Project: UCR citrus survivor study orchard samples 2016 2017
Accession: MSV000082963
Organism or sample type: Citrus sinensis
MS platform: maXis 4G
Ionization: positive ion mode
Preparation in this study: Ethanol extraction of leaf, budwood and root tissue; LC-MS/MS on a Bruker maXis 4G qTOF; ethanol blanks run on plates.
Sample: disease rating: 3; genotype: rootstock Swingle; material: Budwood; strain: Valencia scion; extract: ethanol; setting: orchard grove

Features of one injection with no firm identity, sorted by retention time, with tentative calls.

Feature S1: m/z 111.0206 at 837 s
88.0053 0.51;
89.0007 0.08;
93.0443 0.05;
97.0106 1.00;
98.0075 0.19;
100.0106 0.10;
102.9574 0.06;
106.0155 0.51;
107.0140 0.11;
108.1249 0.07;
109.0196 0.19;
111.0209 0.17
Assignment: Tentative composition C2H8O3P+. A better scan would help confirm this. Much of the strong signal is not assigned to this ion.

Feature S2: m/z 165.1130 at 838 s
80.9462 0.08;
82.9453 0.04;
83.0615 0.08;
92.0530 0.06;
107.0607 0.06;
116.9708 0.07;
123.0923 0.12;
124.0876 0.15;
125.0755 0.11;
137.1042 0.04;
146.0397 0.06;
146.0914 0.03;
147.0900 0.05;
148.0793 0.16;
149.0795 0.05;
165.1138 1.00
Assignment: Composition C8H13N4+; not identified further. A better scan would help confirm this.

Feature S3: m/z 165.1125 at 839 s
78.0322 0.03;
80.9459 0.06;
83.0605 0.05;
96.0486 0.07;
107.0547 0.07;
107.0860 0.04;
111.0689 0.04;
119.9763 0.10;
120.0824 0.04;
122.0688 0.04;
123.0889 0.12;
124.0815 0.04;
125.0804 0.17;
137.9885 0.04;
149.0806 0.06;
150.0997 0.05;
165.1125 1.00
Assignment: Tentative composition C8H13N4+. A better scan would help confirm this.

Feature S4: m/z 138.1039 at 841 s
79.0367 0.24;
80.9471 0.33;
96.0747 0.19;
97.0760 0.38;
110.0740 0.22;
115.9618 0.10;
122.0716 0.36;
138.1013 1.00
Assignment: Composition C7H12N3+; not identified further. A better scan would help confirm this.

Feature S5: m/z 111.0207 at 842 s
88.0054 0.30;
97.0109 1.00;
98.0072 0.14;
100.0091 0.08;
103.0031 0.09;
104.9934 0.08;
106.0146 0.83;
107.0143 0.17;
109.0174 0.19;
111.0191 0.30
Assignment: Tentative composition C2H8O3P+. A better scan would help confirm this.

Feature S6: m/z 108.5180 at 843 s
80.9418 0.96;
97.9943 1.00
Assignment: Reads as inorganic or metal-containing ion. A better scan would help confirm this.

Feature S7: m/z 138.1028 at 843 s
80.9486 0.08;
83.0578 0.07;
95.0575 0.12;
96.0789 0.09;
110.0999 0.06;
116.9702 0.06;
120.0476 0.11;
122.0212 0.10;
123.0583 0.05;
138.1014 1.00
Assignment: Tentative composition C7H12N3+. A better scan would help confirm this.

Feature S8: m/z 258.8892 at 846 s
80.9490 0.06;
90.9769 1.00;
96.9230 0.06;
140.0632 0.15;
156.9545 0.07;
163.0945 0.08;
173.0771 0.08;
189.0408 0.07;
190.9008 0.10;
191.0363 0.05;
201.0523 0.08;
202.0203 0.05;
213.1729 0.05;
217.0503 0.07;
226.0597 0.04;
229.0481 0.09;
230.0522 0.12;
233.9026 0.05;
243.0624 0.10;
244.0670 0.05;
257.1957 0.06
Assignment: Reads as salt cluster ion (CH5O4Cl2Na3K+). A better scan would help confirm this.

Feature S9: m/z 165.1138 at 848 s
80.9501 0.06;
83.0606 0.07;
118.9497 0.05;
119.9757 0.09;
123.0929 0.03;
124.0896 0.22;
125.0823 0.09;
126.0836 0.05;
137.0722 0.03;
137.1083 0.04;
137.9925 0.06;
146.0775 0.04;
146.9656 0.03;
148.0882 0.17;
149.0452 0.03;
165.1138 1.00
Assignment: Tentative composition C8H13N4+. A better scan would help confirm this.

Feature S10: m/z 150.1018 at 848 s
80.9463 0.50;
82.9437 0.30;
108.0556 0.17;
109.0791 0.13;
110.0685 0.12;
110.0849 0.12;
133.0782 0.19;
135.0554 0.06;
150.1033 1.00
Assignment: Composition C8H12N3+; not identified further. A better scan would help confirm this.

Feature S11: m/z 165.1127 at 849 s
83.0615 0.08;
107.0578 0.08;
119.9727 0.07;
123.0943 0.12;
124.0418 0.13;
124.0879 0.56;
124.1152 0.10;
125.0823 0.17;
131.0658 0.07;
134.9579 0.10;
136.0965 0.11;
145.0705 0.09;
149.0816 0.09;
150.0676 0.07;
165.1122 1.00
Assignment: Composition C8H13N4+; not identified further. A better scan would help confirm this.

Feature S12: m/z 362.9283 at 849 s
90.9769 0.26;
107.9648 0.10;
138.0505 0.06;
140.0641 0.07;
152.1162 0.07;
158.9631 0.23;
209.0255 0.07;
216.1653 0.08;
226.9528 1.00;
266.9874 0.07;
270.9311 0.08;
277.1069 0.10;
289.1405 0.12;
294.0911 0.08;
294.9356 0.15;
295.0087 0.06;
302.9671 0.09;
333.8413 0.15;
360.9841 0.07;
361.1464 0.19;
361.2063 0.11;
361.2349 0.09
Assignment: Reads as inorganic or metal-containing ion. A better scan would help confirm this.

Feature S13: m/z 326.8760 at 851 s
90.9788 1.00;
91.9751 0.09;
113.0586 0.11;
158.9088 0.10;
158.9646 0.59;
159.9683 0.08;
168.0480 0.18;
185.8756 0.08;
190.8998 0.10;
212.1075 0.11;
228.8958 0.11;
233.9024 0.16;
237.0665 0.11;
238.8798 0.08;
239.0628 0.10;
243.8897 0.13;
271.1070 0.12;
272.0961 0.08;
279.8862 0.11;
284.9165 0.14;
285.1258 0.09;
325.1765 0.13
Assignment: Reads as salt cluster ion (C2H4O4Cl2F3Na3K+). A better scan would help confirm this.

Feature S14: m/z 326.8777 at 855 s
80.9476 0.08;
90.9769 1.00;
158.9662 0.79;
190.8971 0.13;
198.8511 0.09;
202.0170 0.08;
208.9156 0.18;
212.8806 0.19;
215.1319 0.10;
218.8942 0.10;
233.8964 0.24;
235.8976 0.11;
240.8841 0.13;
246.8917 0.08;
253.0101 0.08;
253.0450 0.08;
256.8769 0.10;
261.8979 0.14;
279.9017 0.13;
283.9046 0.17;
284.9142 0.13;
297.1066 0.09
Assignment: Reads as salt cluster ion (C2H4O4Cl2F3Na3K+). A better scan would help confirm this.

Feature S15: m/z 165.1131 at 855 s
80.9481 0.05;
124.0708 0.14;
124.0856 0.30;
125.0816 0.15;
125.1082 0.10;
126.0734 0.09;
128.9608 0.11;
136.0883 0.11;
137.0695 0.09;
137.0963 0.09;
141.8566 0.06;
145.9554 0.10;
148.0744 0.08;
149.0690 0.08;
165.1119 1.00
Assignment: Tentative composition C8H13N4+. A better scan would help confirm this.
